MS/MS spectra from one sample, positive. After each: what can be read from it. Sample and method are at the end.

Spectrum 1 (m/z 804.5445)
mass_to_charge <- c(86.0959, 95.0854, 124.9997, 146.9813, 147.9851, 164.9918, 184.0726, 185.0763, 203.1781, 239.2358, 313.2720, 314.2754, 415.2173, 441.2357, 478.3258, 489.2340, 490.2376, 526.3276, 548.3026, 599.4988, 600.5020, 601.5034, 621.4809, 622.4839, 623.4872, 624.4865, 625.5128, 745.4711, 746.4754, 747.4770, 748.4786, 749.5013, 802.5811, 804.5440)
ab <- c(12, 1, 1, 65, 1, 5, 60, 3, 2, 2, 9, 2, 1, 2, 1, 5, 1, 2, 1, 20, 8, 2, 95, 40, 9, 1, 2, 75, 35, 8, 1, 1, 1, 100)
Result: Neutral losses: C3H9N to 745.4711. Fragments with one fitting formula: 86.0959 C5H12N+. It comes off at 9.0 min.

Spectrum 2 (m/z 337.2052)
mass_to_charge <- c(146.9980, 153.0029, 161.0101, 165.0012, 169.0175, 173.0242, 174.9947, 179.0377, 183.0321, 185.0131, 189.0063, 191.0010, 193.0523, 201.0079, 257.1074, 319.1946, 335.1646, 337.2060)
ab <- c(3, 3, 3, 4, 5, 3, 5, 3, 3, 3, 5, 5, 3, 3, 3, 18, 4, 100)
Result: Ion formula probably C19H30ClN2O+. A better scan would help confirm this. It comes off at 8.0 min.

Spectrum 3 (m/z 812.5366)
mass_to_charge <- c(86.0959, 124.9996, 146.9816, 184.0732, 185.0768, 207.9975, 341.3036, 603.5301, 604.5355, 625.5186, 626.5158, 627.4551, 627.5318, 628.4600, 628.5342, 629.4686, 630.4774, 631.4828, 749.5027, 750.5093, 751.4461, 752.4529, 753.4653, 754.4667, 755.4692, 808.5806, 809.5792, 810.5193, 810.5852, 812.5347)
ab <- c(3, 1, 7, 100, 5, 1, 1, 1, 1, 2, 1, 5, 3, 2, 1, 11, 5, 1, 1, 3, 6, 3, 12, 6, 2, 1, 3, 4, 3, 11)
ann <- c(NA, NA, "C2H5NaO4P+", NA, NA, NA, NA, NA, NA, NA, NA, "C39H64O4P+ loss of C3H16NNaO6", NA, NA, NA, NA, NA, NA, NA, NA, NA, NA, NA, "C38H70NNaO10P+ loss of C4H10", NA, NA, NA, NA, NA, NA)
Result: Ion formula probably C42H80NNaO10P+. Likely class: Glycerophospholipids. Estimated probability 0.62. It comes off at 8.5 min.

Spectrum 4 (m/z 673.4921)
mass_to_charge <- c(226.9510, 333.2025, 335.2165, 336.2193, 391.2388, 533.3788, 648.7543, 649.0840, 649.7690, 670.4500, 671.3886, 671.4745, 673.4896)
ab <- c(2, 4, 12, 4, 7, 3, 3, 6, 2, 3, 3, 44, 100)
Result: Ion formula probably C39H68NaO7+. The selected precursor is its M+2 isotope peak. It comes off at 9.9 min.

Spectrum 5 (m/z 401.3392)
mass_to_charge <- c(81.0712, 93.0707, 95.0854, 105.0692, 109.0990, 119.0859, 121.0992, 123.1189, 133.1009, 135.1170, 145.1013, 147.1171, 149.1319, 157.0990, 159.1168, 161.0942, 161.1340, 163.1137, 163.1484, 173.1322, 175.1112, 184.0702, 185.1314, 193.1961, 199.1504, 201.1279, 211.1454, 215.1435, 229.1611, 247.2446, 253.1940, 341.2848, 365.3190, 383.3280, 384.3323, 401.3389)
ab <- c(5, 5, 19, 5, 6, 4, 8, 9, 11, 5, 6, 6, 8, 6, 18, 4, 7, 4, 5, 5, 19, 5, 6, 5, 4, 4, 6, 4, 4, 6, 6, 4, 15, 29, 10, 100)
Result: Neutral losses: H2O to 383.3280, 2 H2O to 365.3190. Fragments with one fitting formula: 163.1484 C12H19+, 161.1340 C12H17+, 159.1168 C12H15+, 147.1171 C11H15+, 145.1013 C11H13+, 135.1170 C10H15+, 119.0859 C9H11+, 95.0854 C7H11+, 93.0707 C7H9+, 81.0712 C6H9+. It comes off at 8.8 min.

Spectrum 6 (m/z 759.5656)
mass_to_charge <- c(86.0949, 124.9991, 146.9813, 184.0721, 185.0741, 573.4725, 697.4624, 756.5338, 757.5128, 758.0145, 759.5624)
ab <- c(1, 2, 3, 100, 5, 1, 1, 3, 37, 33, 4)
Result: Ion formula probably C41H80N2O8P+. This ion alone may not settle the call. It comes off at 9.4 min.

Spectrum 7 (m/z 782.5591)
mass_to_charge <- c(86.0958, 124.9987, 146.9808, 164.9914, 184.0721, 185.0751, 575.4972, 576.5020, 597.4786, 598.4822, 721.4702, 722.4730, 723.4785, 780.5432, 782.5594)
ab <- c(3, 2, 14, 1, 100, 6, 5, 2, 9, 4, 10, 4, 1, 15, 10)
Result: Ion formula probably C42H80NNaO8P+. The selected precursor is its M+2 isotope peak. Estimated probability 0.77. It comes off at 9.4 min.

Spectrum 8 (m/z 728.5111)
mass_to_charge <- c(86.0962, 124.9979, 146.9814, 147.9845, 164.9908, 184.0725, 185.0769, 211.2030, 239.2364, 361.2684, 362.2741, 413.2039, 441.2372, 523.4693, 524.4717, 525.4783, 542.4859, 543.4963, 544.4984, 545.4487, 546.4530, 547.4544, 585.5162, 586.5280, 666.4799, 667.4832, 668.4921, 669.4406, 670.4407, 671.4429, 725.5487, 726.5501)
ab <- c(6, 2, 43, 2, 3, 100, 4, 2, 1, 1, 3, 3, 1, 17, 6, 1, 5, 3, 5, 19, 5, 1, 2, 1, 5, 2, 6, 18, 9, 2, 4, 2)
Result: Neutral losses: C3H9N to 669.4406. Fragments with one fitting formula: 86.0962 C5H12N+. It comes off at 9.1 min.

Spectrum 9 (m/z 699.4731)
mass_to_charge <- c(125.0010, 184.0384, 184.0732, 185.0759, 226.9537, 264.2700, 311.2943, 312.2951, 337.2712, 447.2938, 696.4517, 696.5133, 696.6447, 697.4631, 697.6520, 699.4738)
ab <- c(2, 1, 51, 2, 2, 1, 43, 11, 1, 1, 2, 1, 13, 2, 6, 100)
ann <- c(NA, NA, "C5H15NO4P+", NA, NA, NA, "C20H39O2+", NA, NA, NA, NA, NA, NA, NA, NA, "C37H68N2O8P+ (precursor)")
Result: Ion formula probably C37H68N2O8P+. It comes off at 8.9 min.

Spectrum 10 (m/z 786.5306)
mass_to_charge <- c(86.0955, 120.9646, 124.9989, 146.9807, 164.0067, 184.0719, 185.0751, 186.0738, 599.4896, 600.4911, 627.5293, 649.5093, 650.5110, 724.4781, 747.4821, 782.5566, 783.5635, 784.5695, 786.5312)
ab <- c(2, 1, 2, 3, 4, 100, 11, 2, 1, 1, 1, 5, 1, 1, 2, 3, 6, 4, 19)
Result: Ion formula probably C42H77NO10P+. A better scan would help confirm this. It comes off at 9.5 min.

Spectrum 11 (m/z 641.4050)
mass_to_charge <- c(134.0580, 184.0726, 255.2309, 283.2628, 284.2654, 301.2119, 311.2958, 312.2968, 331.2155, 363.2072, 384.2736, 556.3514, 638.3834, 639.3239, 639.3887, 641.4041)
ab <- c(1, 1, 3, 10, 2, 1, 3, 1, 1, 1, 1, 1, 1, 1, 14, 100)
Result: Ion formula probably C36H58NaO8+. A better scan would help confirm this. It comes off at 8.4 min.

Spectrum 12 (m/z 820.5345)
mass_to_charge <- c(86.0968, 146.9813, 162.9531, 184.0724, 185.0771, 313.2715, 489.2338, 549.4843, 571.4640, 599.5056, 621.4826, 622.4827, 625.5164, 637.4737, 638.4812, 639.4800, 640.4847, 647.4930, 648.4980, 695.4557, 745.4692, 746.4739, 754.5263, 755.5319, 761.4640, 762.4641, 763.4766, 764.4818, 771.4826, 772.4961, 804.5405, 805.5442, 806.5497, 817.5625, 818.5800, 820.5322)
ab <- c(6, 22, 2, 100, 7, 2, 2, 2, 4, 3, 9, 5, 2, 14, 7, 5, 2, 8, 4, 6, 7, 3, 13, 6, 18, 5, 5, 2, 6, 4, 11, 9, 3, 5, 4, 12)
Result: Neutral losses: C3H9N to 761.4640. Fragments with one fitting formula: 86.0968 C5H12N+. It comes off at 9.3 min.

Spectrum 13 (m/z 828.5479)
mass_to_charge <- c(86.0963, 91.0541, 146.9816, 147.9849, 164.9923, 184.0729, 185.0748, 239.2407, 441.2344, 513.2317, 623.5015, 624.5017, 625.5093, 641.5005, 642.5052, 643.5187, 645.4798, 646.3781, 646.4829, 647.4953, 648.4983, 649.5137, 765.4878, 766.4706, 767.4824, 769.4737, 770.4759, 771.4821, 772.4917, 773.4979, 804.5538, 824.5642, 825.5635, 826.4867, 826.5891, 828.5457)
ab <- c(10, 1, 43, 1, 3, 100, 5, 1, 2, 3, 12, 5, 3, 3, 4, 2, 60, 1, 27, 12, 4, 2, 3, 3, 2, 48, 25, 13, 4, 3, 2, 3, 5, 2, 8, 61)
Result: Neutral losses: C3H9N to 769.4737. Fragments with one fitting formula: 86.0963 C5H12N+. It comes off at 8.9 min.

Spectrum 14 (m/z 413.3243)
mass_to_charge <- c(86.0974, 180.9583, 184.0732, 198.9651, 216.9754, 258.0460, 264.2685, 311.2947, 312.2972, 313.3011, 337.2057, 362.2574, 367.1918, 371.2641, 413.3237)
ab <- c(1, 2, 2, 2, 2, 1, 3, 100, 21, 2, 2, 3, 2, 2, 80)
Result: Tentative formulas, best first: C24H45O5+ (37% of fragment height). It comes off at 7.9 min.

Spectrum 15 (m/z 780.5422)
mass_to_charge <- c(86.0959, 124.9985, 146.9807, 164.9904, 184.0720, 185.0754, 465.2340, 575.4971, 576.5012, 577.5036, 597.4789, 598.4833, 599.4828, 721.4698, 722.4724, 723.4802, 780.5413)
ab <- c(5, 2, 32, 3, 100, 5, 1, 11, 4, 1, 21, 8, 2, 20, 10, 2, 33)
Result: Neutral losses: C3H9N to 721.4698. Fragments with one fitting formula: 86.0959 C5H12N+. It comes off at 9.5 min.

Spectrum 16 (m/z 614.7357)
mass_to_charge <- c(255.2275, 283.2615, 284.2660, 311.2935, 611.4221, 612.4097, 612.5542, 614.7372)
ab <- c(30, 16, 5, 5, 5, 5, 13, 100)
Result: Likely inorganic or metal-containing ion. A better scan would help confirm this. Estimated probability 0.78. It comes off at 9.8 min.

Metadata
Source: Mus musculus
Mass spectrometer: impact
Preparation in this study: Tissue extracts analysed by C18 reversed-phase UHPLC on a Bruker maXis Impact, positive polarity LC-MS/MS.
Sample: treatment: Trichomonas colonization; material: uterus; method: C18 RP-UHPLC positive maXis Impact
